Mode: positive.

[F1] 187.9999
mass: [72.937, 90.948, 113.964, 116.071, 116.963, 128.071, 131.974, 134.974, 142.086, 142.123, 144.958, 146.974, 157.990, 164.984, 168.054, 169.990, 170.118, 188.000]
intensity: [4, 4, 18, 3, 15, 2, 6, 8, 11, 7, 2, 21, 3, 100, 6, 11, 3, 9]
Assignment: Likely inorganic or metal-containing ion. Eluted at 58 s.

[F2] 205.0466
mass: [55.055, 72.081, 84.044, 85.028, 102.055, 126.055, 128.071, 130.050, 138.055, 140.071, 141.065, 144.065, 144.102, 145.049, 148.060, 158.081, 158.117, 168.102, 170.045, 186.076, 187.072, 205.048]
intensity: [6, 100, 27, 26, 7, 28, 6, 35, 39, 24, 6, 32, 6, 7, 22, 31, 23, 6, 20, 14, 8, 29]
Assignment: Composition C6H14KO5+; not identified further. This ion alone may not settle the call. Much of the strong signal is not assigned to this ion. Eluted at 42 s.

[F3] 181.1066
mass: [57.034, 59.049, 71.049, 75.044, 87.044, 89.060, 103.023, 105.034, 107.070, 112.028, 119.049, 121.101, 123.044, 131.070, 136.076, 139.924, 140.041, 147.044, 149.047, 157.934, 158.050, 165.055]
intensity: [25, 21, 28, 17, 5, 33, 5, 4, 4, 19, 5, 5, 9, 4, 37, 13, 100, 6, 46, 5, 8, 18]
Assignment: Tentative composition C7H17O5+. A better scan would help confirm this. Much of the strong signal is not assigned to this ion. Eluted at 60 s.

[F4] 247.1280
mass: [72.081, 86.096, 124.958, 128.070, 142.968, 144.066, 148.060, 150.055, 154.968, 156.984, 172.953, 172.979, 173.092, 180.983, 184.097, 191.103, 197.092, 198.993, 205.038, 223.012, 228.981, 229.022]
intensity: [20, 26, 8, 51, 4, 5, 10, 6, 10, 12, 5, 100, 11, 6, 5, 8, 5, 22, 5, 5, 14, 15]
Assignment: Composition C10H19N2O5+; not identified further. A better scan would help confirm this. Much of the strong signal is not assigned to this ion. Eluted at 57 s.

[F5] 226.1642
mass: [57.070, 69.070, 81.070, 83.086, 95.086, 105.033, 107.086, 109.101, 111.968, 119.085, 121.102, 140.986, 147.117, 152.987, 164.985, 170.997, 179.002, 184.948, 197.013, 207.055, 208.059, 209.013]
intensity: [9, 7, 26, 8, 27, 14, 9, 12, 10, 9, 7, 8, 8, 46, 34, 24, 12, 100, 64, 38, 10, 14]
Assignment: Low-mass fragments fit 109.101 C8H13+, 107.086 C8H11+, 95.086 C7H11+, 83.086 C6H11+, 81.070 C6H9+, 69.070 C5H9+, 57.070 C4H9+. No confident formula. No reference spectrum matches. Eluted at 51 s.

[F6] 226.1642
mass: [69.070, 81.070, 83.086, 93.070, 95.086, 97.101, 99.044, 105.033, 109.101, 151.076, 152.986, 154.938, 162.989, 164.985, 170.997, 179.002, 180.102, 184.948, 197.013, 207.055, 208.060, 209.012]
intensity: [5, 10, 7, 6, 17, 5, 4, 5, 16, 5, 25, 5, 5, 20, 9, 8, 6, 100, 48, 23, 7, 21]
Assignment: Low-mass fragments fit 109.101 C8H13+, 97.101 C7H13+, 95.086 C7H11+, 93.070 C7H9+, 83.086 C6H11+, 81.070 C6H9+, 69.070 C5H9+. No confident formula. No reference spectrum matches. Eluted at 59 s.

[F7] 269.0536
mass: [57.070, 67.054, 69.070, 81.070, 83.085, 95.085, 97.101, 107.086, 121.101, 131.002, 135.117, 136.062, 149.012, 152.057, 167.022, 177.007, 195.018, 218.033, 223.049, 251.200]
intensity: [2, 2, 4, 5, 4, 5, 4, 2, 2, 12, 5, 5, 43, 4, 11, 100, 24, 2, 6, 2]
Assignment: Likely metal adduct ion. Eluted at 60 s.

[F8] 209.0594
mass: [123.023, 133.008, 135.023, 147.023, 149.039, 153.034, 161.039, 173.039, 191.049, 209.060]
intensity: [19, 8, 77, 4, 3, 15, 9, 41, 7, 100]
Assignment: Reads as calcium adduct ion (CaC8H13N2O2+). A better scan would help confirm this. Eluted at 55 s.

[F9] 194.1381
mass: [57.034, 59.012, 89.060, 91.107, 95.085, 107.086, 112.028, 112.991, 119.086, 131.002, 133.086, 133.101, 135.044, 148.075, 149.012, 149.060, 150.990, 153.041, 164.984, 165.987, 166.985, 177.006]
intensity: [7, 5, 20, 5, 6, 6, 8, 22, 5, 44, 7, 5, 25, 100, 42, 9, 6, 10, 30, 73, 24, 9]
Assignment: Tentative composition C8H20NO4+. A better scan would help confirm this. Much of the strong signal is not assigned to this ion. Eluted at 57 s.

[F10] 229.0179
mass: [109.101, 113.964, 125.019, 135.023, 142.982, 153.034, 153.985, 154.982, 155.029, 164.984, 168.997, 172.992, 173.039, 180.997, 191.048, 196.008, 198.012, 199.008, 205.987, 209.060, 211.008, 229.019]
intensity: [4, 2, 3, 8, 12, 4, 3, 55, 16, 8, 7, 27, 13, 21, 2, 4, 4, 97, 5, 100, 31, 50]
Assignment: Precursor loses H2O to 211.008, CH2O to 199.008. No confident formula. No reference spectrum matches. Eluted at 55 s.

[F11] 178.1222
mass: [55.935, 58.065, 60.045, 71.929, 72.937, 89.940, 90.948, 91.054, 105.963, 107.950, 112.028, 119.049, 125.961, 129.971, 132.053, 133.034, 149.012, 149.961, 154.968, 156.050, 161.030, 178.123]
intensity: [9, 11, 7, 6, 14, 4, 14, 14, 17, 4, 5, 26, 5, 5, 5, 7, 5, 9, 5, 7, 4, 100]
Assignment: Tentative composition C11H16NO+. Eluted at 60 s.

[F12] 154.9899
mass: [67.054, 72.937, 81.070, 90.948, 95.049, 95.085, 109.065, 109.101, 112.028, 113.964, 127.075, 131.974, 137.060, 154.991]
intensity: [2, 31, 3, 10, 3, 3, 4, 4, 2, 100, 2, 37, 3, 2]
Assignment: Likely inorganic or metal-containing ion. Eluted at 59 s.

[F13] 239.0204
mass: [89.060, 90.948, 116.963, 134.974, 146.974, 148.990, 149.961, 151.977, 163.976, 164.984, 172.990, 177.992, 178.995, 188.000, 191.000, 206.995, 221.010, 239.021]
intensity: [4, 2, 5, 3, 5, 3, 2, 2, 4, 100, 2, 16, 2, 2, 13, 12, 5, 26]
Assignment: Reads as iron adduct ion (FeC6H15O6+). Eluted at 56 s.

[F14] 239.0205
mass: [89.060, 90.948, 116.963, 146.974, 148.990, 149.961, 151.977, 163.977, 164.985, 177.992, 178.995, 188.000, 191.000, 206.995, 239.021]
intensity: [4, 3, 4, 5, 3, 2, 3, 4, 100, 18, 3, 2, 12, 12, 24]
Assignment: Reads as iron adduct ion (FeC6H15O6+). Eluted at 50 s.

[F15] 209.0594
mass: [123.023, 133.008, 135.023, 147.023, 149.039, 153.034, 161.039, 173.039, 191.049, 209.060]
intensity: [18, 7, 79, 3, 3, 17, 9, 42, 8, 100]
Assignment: Reads as calcium adduct ion (CaC8H13N2O2+). A better scan would help confirm this. Eluted at 50 s.

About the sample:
Source: Hylobates lar
MS platform: Q Exactive
Preparation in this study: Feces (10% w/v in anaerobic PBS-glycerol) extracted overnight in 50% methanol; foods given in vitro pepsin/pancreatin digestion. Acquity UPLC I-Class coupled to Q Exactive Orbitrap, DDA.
Material: feces
Method: LC-MS/MS, Q Exactive, DDA
Extract: 50% methanol
Title: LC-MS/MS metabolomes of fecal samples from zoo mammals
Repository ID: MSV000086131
